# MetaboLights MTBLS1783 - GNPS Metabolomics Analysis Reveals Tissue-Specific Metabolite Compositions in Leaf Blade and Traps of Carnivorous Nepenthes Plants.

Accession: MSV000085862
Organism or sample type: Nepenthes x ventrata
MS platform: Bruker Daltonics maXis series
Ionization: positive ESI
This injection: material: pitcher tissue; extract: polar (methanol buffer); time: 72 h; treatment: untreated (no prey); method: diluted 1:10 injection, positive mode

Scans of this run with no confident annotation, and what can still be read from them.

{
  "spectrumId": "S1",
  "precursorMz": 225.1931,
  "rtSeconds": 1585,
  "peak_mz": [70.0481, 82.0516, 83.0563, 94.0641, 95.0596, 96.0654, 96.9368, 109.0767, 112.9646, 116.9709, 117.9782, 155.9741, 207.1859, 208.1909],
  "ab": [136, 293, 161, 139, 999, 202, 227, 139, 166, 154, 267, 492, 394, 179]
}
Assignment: Not annotated.

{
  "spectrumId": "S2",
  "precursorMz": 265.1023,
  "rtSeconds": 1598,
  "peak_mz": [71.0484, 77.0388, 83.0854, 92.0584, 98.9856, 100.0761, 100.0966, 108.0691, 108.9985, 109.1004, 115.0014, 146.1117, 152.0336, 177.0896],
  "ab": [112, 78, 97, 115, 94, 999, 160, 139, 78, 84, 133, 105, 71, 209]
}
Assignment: Tentative formulas, best first: C9H17N2O7+ (score 0.23, explains 60%). By mass alone: 115.0014 C4H3O4+, 100.0761 C5H10NO+, 83.0854 C6H11+, 77.0388 C6H5+.

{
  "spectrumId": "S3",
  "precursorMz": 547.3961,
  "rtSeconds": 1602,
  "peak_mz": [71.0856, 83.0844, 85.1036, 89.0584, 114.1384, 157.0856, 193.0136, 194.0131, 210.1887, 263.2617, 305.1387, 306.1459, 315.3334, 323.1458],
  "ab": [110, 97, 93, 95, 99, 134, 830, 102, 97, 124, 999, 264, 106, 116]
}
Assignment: C33H55O6+; most likely C33H54O6 as [M+H]+. No structure assigned. Class: Benzene and substituted derivatives. Estimated probability 0.81.
Ranked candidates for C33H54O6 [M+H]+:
Tris(2-ethylhexyl)trimellitate, CCCCC(CC)COC(=O)c1ccc(C(=O)OCC(CC)CCCC)c(C(=O)OCC(CC)CCCC)c1: 0.23
trioctyl benzene-1,2,4-tricarboxylate, CCCCCCCCOC(=O)c1ccc(C(=O)OCCCCCCCC)c(C(=O)OCCCCCCCC)c1: 0.19
other: 0.58
Annotated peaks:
m/z 71.0856 C5H11+
m/z 83.0844 C6H11+
m/z 157.0856 C8H13O3+
m/z 193.0136 C9H5O5+
m/z 305.1387 C17H21O5+
m/z 306.1459 C17H22O5+•
m/z 323.1458 C17H23O6+

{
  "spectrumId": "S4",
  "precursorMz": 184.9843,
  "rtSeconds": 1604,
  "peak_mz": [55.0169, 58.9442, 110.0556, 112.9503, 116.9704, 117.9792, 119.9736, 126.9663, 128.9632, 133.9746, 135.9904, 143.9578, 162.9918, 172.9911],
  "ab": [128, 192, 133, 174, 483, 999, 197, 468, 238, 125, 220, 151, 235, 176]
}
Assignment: Likely inorganic or metal-containing ion. This scan alone may not settle the call. Estimated probability 0.77.

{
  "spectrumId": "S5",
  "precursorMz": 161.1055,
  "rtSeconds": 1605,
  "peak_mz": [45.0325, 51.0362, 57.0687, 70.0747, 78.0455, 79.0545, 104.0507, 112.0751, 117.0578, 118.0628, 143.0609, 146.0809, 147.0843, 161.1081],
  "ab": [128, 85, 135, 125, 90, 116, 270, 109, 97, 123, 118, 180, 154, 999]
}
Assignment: Best ion formula, uncertain: C10H13N2+. This scan alone may not settle the call.

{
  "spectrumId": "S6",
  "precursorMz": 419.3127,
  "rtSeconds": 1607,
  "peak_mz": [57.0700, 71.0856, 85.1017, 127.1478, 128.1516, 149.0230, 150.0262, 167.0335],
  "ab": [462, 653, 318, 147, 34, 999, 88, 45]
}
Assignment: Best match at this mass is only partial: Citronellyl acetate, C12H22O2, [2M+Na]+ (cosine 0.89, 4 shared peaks). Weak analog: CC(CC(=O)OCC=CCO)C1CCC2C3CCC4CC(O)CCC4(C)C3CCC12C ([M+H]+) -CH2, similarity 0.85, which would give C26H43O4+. Tentative formulas, best first: C26H43O4+ (score 0.67, explains 69%). Top candidate: [M+H]+ of C26H42O4. Assuming C26H43O4+: assigned ions: 167.0335 C8H7O4+, 149.0230 C8H5O3+, 127.1478 C9H19+, 85.1017 C6H13+, 71.0856 C5H11+, 57.0700 C4H9+.

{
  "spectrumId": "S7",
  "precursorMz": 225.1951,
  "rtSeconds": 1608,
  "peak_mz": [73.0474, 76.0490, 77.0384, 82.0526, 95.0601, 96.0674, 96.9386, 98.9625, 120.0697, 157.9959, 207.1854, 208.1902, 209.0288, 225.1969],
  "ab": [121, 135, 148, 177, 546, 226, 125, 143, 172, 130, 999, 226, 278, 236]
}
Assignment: C13H25N2O+; most likely C13H24N2O as [M+H]+. No structure assigned.

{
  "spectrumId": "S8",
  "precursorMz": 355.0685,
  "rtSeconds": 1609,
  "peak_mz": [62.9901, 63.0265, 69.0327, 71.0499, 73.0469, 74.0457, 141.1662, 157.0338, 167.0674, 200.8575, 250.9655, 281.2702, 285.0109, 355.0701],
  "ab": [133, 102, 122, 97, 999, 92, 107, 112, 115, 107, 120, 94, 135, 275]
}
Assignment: By mass alone: 71.0499 C4H7O+.

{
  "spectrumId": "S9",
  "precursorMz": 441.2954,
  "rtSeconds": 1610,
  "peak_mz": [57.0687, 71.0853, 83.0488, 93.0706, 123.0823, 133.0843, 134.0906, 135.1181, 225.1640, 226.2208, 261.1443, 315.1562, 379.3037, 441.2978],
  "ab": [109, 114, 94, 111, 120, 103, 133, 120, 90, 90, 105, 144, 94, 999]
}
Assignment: Best ion formula, uncertain: C26H42NaO4+. This scan alone may not settle the call.

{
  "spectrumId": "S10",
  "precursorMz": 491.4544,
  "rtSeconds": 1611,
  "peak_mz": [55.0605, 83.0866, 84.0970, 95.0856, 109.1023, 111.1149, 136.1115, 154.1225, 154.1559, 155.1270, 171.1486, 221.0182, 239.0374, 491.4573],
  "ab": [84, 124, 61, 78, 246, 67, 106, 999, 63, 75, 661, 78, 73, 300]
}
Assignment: Tentative formulas, best first: C31H59N2O2+ (score 0.41, explains 52%). By mass alone: 136.1115 C9H14N+, 95.0856 C7H11+, 83.0866 C6H11+.

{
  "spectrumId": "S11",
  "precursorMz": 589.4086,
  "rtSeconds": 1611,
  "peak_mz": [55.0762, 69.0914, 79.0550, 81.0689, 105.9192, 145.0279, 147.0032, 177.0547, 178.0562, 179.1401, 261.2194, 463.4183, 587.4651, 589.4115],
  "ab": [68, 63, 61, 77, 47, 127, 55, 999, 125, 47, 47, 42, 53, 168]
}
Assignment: Best ion formula, uncertain: C35H57O7+. Estimated probability 0.55.
Annotated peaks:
m/z 79.0550 C6H7+
m/z 81.0689 C6H9+
m/z 145.0279 C9H5O2+
m/z 177.0547 C10H9O3+
m/z 261.2194 C18H29O+
m/z 589.4115 C35H57O7+ precursor

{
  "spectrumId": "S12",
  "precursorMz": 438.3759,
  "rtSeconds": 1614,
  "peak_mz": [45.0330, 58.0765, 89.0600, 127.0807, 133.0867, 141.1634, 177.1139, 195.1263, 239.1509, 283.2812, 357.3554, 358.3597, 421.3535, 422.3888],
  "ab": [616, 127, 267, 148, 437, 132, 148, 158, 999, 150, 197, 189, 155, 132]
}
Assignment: Best ion formula, uncertain: C23H52NO6+. This scan alone may not settle the call.

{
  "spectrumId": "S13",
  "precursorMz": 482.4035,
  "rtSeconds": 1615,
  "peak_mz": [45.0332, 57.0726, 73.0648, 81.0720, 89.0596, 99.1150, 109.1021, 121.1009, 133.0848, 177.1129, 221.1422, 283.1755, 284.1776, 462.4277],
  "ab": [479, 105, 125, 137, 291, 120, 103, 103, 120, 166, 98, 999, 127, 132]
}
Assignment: C25H56NO7+; most likely C25H52O7 as [M+NH4]+. No structure assigned. This scan alone may not settle the call. Estimated probability 0.77.
Ranked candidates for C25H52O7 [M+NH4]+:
CCCCCCCCCCCCCOCCOCCOCCOCCOCCOCCO: 0.09
CCCCCCCCCCCC(C)OCCOCCOCCOCCOCCOCCO (in silico): 0.05
other: 0.86
Annotated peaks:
m/z 45.0332 C2H5O+
m/z 73.0648 C4H9O+
m/z 109.1021 C8H13+
m/z 121.1009 C9H13+
m/z 283.1755 C12H27O7+ loss of C13H29N

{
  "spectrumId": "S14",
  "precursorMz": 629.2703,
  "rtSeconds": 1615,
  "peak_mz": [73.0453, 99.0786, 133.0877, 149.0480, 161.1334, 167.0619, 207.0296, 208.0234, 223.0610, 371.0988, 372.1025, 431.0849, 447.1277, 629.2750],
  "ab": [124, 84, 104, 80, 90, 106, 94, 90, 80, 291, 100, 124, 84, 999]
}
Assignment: Best ion formula, uncertain: C36H38N4NaO5+. Another ion of the same compound would help confirm this. Estimated probability 0.68.
Annotated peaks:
m/z 149.0480 C8H7NO2+•
m/z 161.1334 C12H17+
m/z 208.0234 C9H6NO5+
m/z 371.0988 C20H16N2NaO4+
m/z 431.0849 C26H16NaO5+ loss of C10H22N4
m/z 447.1277 C26H20N2NaO4+ loss of C10H18N2O
m/z 629.2750 C36H38N4NaO5+ precursor

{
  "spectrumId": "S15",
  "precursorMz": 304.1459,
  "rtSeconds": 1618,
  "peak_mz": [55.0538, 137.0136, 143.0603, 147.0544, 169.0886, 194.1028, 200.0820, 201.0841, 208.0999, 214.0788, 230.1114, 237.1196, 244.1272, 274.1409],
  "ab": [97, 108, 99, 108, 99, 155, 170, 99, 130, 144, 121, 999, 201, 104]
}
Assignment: Mass differences fit C2H4O2 to 244.1272. By mass alone: 55.0538 C4H7+.

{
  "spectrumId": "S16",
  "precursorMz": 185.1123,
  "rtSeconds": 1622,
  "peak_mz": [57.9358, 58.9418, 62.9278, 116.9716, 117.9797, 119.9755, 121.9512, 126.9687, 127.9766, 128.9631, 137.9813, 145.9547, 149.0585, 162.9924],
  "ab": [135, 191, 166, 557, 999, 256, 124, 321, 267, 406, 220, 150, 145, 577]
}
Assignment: Not annotated.

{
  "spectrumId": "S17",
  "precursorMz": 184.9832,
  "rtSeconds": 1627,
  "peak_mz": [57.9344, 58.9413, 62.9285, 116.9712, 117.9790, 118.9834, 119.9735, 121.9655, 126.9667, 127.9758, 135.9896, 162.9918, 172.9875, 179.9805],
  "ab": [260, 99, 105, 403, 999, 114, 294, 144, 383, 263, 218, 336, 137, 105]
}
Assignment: Likely inorganic or metal-containing ion. Estimated probability 0.80.

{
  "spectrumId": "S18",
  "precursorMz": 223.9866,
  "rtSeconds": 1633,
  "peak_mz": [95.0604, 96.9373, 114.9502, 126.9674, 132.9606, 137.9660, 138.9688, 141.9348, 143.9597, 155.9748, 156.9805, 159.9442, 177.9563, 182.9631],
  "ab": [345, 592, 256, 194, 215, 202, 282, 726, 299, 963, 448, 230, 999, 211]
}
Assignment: Likely inorganic or metal-containing ion. This scan alone may not settle the call. Estimated probability 0.78.

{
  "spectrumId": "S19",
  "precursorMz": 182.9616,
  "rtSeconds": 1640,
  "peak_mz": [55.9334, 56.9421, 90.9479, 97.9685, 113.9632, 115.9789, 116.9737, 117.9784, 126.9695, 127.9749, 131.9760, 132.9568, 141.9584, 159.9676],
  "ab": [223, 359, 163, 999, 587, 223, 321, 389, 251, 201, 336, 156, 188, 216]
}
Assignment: Likely inorganic or metal-containing ion. This scan alone may not settle the call. Estimated probability 0.70.

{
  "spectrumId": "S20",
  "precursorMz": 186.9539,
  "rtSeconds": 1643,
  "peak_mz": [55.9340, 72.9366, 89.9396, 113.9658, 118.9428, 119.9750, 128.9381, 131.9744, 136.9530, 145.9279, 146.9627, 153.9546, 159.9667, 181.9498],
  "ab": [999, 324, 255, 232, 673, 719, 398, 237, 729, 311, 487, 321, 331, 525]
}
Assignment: Likely inorganic or metal-containing ion. Estimated probability 0.80.

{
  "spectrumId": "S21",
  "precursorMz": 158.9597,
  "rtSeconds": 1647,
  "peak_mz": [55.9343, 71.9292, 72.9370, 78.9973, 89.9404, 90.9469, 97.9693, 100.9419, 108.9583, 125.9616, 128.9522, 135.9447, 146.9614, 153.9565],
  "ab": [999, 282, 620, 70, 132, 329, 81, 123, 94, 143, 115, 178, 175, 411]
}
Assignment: Likely inorganic or metal-containing ion. Estimated probability 0.80.

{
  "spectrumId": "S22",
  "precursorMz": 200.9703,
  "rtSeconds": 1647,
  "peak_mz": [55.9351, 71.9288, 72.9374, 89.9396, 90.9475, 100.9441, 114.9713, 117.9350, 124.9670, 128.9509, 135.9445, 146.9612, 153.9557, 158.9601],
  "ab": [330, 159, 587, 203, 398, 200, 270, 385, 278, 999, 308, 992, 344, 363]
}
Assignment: Likely inorganic or metal-containing ion. Estimated probability 0.80.

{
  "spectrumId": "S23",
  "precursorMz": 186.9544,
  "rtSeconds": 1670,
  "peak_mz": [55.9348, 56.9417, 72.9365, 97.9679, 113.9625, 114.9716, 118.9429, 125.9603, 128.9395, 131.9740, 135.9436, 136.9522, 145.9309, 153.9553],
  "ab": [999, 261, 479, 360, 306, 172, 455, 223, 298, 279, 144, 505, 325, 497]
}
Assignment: Likely inorganic or metal-containing ion. Estimated probability 0.80.

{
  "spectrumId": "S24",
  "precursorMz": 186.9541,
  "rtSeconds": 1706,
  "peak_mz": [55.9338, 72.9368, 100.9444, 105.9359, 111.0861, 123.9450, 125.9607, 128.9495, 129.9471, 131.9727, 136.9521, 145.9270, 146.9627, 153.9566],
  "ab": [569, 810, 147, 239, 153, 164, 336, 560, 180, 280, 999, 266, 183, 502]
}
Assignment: Likely inorganic or metal-containing ion. Estimated probability 0.80.

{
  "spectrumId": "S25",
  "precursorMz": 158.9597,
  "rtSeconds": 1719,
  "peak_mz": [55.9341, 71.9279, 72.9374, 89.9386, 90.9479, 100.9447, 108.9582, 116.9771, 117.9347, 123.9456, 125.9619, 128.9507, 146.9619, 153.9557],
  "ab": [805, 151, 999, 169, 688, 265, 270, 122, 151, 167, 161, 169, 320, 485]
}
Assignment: Likely inorganic or metal-containing ion. Estimated probability 0.80.

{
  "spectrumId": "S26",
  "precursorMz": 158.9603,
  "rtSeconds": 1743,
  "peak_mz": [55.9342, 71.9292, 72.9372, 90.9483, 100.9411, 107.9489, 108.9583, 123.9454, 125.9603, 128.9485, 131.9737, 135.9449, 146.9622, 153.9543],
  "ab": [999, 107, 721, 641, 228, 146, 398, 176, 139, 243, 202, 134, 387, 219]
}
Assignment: Likely inorganic or metal-containing ion. Estimated probability 0.80.

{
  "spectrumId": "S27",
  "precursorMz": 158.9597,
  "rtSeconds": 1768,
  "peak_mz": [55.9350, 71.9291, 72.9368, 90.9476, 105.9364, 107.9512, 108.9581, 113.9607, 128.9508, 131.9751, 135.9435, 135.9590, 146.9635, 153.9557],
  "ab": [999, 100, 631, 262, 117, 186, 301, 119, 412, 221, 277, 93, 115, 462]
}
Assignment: Likely inorganic or metal-containing ion. Estimated probability 0.80.

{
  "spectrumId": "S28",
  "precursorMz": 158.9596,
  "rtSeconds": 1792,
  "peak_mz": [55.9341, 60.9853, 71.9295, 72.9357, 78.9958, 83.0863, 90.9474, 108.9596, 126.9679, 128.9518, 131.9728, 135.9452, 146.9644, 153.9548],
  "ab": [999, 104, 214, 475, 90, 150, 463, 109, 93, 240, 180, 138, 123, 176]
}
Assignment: Likely inorganic or metal-containing ion. Estimated probability 0.80.
